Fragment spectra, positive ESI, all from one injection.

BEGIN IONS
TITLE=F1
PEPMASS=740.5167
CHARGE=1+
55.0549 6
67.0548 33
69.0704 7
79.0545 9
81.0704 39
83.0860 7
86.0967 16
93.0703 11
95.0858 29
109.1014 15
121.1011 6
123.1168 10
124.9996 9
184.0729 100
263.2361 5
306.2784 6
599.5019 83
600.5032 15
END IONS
Low-mass fragments fit 123.1168 C9H15+, 121.1011 C9H13+, 109.1014 C8H13+, 95.0858 C7H11+, 93.0703 C7H9+, 86.0967 C5H12N+, 83.0860 C6H11+, 81.0704 C6H9+, 79.0545 C6H7+, 69.0704 C5H9+, 67.0548 C5H7+. No formula scored well. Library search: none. Elutes at 13.0 min.

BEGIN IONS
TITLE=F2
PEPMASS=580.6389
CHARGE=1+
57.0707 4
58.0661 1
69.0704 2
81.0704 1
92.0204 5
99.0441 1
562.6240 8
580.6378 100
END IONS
Composition C39H82NO+; not identified further. This scan alone may not settle the call. Elutes at 13.1 min.

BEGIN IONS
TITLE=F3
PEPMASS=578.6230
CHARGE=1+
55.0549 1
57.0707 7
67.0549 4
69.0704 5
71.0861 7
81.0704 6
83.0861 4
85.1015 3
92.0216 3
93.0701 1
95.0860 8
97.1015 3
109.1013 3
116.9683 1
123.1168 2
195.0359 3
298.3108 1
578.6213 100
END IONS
Low-mass fragments fit 123.1168 C9H15+, 109.1013 C8H13+, 97.1015 C7H13+, 95.0860 C7H11+, 93.0701 C7H9+, 85.1015 C6H13+, 83.0861 C6H11+, 81.0704 C6H9+, 71.0861 C5H11+, 69.0704 C5H9+, 67.0549 C5H7+. No formula scored well. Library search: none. Elutes at 13.2 min.

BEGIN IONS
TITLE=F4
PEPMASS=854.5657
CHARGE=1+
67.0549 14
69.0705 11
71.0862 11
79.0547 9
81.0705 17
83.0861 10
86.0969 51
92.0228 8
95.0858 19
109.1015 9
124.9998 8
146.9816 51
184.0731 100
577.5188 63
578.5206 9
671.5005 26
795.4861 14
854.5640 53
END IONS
Low-mass fragments fit 109.1015 C8H13+, 95.0858 C7H11+, 86.0969 C5H12N+, 83.0861 C6H11+, 81.0705 C6H9+, 79.0547 C6H7+, 71.0862 C5H11+, 69.0705 C5H9+, 67.0549 C5H7+. No formula scored well. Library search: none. Elutes at 13.2 min.

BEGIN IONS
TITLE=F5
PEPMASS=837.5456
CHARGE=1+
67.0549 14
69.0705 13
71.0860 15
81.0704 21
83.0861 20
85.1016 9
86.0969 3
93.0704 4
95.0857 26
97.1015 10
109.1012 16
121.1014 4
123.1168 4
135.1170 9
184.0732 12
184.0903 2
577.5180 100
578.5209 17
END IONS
Low-mass fragments fit 135.1170 C10H15+, 109.1012 C8H13+, 97.1015 C7H13+, 95.0857 C7H11+, 85.1016 C6H13+, 83.0861 C6H11+, 81.0704 C6H9+, 71.0860 C5H11+, 69.0705 C5H9+, 67.0549 C5H7+. No formula scored well. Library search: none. Elutes at 13.3 min.

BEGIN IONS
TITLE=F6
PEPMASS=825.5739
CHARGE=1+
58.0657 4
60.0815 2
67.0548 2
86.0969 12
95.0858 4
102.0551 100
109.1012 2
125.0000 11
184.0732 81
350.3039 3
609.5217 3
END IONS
Ion formula probably C45H82N2O9P+. Elutes at 13.3 min.
Peak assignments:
  58.0657 C3H8N+
  86.0969 C5H12N+
  102.0551 C4H8NO2+
  125.0000 C2H6O4P+
  184.0732 C5H15NO4P+

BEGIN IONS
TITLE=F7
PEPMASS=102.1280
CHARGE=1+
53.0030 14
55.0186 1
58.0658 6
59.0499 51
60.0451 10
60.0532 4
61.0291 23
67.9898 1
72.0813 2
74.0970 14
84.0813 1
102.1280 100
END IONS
Ion formula probably C6H16N+. Elutes at 13.4 min.

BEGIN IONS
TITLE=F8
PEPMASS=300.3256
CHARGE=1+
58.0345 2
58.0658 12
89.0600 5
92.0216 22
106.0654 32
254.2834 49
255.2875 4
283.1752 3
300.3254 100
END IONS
Ion formula probably C19H42NO+. The call may need more than this one scan. Elutes at 13.5 min.

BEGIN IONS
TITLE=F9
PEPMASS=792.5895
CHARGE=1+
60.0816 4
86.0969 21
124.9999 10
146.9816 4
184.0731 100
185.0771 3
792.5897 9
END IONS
Likely the lipid PC O-38:6 (C46H82NO7P, [M+H]+). Elutes at 13.8 min.
Peak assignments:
  86.0969 C5H12N+
  124.9999 C2H6O4P+
  184.0731 C5H15NO4P+
  792.5897 C46H83NO7P+ precursor

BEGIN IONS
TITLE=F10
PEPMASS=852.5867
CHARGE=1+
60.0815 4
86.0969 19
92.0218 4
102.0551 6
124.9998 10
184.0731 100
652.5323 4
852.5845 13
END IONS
Low-mass fragments fit 102.0551 C4H8NO2+, 86.0969 C5H12N+. No formula scored well. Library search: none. Elutes at 13.8 min.

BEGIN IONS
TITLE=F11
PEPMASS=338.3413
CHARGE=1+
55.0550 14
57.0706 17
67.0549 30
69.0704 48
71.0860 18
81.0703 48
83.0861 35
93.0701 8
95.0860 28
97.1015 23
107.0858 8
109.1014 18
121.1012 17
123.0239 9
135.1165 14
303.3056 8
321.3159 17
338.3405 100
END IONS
Losses from the precursor: NH3 to 321.3159, H2O + NH3 to 303.3056. Tentative formulas, best first: C22H44NO+ (score 0.87, explains 76%). If right, neutral C22H43NO, [M+H]+. Under C22H44NO+: fragment formulas: 321.3159 C22H41O+, 303.3056 C22H39+, 135.1165 C10H15+, 121.1012 C9H13+, 109.1014 C8H13+, 107.0858 C8H11+, 97.1015 C7H13+, 95.0860 C7H11+, 93.0701 C7H9+, 83.0861 C6H11+, 81.0703 C6H9+, 71.0860 C5H11+, 69.0704 C5H9+, 67.0549 C5H7+, 57.0706 C4H9+, 55.0550 C4H7+. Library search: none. Elutes at 13.9 min.

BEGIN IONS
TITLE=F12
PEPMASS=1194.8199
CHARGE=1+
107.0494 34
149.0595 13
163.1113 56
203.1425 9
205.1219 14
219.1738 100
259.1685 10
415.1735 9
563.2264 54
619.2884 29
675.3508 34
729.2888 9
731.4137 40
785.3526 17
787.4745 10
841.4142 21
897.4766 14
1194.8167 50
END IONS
Low-mass fragments fit 107.0494 C7H7O+. No formula scored well. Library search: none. Elutes at 14.0 min.

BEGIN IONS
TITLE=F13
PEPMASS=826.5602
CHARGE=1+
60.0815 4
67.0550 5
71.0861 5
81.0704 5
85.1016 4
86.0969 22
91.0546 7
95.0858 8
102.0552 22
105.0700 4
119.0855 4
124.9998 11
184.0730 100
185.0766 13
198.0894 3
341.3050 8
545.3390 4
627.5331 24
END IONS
C45H81NO10P+; most likely C45H80NO10P as [M+H]+. No structure assigned. Class: Glycerophospholipids. Elutes at 14.3 min.
Candidates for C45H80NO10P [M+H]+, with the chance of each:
  CCCCCC=CCC=CCC=CCC=CCCCC(=O)OC(COC(=O)CCCCCCCCCCCCCCCCC)COP(=O)(O)OCCNCC(=O)O 30%
  CCCCCC=CCC=CCC=CCC=CCCCC(=O)OCC(COP(=O)(O)OCCNCC(=O)O)OC(=O)CCCCCCCCCCCCCCCCC (in silico) 3%
  none of these 67%
Peak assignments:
  67.0550 C5H7+
  71.0861 C5H11+
  81.0704 C6H9+
  85.1016 C6H13+
  86.0969 C5H12N+
  91.0546 C7H7+
  95.0858 C7H11+
  102.0552 C4H8NO2+
  124.9998 C2H6O4P+
  184.0730 C5H15NO4P+
  341.3050 C21H41O3+

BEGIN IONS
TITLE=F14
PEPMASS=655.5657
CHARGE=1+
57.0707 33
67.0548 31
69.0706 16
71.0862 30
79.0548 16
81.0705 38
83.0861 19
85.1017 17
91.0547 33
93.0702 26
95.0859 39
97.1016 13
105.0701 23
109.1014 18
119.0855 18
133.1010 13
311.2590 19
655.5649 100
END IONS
Ion formula probably C43H75O4+. Elutes at 14.5 min.
Peak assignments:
  57.0707 C4H9+
  67.0548 C5H7+
  69.0706 C5H9+
  71.0862 C5H11+
  79.0548 C6H7+
  81.0705 C6H9+
  83.0861 C6H11+
  85.1017 C6H13+
  91.0547 C7H7+
  93.0702 C7H9+
  95.0859 C7H11+
  97.1016 C7H13+
  105.0701 C8H9+
  109.1014 C8H13+
  119.0855 C9H11+
  133.1010 C10H13+
  311.2590 C19H35O3+
  655.5649 C43H75O4+ precursor

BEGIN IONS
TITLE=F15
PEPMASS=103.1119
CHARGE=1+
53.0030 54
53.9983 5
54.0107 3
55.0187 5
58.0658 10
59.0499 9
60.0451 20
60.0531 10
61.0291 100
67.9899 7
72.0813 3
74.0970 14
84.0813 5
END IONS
Low-mass fragments fit 74.0970 C4H12N+. No formula scored well. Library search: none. Elutes at 14.5 min.

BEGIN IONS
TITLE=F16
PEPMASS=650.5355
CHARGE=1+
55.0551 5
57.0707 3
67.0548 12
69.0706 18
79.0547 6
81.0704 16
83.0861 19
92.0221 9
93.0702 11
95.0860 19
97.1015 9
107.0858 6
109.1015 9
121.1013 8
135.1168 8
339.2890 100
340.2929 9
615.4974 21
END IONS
Composition C39H72NO6+; not identified further. Elutes at 14.6 min.

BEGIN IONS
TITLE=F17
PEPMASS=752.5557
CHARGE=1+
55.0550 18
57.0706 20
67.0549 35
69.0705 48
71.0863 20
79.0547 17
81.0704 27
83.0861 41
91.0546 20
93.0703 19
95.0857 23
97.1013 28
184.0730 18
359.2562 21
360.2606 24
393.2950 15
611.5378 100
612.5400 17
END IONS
Ion formula probably C43H79NO7P+. Class: Glycerophospholipids. Elutes at 14.8 min.
Peak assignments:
  55.0550 C4H7+
  57.0706 C4H9+
  67.0549 C5H7+
  69.0705 C5H9+
  71.0863 C5H11+
  79.0547 C6H7+
  81.0704 C6H9+
  83.0861 C6H11+
  91.0546 C7H7+
  93.0703 C7H9+
  95.0857 C7H11+
  97.1013 C7H13+
  184.0730 C5H15NO4P+

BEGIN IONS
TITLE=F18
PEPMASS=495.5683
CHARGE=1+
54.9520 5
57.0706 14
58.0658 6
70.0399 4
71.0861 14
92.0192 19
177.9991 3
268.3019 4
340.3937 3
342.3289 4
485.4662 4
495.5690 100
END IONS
Low-mass fragments fit 71.0861 C5H11+, 70.0399 C2H4N3+, 58.0658 C3H8N+. No formula scored well. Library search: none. Elutes at 14.8 min.

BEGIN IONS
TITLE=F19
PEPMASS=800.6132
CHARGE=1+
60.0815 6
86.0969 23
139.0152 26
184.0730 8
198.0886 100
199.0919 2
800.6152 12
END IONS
[M]+ of C45H87NO8P; a weak lead is CCCCCCCCC=CCCCCCCCC(=O)OCC(COP(=O)(OC)OCC[N+](C)(C)C)OC(=O)CCCCCCCC=CCCCCCCCC or something close to it. Class: Glycerophospholipids. Elutes at 14.8 min.
Candidates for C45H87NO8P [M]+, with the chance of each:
  CCCCCCCCC=CCCCCCCCC(=O)OCC(COP(=O)(OC)OCC[N+](C)(C)C)OC(=O)CCCCCCCC=CCCCCCCCC 59%
  none of these 41%
Peak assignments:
  60.0815 C3H10N+
  86.0969 C5H12N+
  139.0152 C3H8O4P+
  184.0730 C5H15NO4P+
  198.0886 C6H17NO4P+
  800.6152 C45H87NO8P+ precursor

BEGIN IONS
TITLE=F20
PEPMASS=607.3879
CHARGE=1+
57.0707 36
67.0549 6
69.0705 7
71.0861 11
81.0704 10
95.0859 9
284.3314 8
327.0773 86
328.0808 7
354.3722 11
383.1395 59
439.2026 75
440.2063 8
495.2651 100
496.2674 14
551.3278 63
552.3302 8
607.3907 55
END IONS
C38H56O4P+; most likely C38H55O4P as [M+H]+. No structure assigned. Elutes at 15.0 min.

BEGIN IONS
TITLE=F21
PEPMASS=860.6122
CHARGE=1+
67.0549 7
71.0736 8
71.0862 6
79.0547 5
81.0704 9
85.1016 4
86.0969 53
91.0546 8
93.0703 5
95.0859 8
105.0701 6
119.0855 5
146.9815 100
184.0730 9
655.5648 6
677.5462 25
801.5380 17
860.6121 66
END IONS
Ion formula probably C48H88NNaO8P+. Elutes at 15.2 min.
Peak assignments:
  67.0549 C5H7+
  71.0862 C5H11+
  79.0547 C6H7+
  81.0704 C6H9+
  85.1016 C6H13+
  86.0969 C5H12N+
  91.0546 C7H7+
  93.0703 C7H9+
  95.0859 C7H11+
  105.0701 C8H9+
  119.0855 C9H11+
  146.9815 C2H5NaO4P+
  655.5648 C41H76NaO4+
  860.6121 C48H88NNaO8P+ precursor

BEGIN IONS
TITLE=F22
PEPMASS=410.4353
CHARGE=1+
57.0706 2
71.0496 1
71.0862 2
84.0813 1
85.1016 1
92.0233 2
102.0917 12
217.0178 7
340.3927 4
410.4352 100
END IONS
C27H56NO+; most likely C27H55NO as [M+H]+. No structure assigned. Elutes at 15.2 min.
Peak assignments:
  57.0706 C4H9+
  71.0496 C4H7O+
  71.0862 C5H11+
  84.0813 C5H10N+
  85.1016 C6H13+
  102.0917 C5H12NO+
  410.4352 C27H56NO+ precursor

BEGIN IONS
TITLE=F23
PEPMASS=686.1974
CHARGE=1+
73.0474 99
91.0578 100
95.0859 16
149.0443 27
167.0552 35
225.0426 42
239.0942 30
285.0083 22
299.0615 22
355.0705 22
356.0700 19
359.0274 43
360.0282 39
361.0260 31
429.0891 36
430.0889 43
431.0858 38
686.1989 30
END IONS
Reads as siloxane background ion. Elutes at 15.2 min.

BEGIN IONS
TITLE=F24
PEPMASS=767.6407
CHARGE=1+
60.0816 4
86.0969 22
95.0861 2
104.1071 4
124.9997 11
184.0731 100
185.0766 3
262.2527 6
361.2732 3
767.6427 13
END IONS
Likely the lipid SM 40:2;O2 (C45H89N2O6P, [M+H-H2O]+). Elutes at 15.5 min.
Peak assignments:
  60.0816 C3H10N+
  86.0969 C5H12N+
  104.1071 C5H14NO+
  124.9997 C2H6O4P+
  184.0731 C5H15NO4P+
  262.2527 C18H32N+
  767.6427 C45H88N2O5P+ precursor

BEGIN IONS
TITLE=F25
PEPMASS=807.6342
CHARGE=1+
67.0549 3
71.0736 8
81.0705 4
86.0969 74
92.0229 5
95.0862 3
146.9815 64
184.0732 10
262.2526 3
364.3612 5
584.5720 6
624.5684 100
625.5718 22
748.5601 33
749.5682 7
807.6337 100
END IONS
Composition C45H89N2NaO6P+; not identified further. Elutes at 15.5 min.

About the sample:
Species: Homo sapiens
Instrument: Q-Exactive MS
Study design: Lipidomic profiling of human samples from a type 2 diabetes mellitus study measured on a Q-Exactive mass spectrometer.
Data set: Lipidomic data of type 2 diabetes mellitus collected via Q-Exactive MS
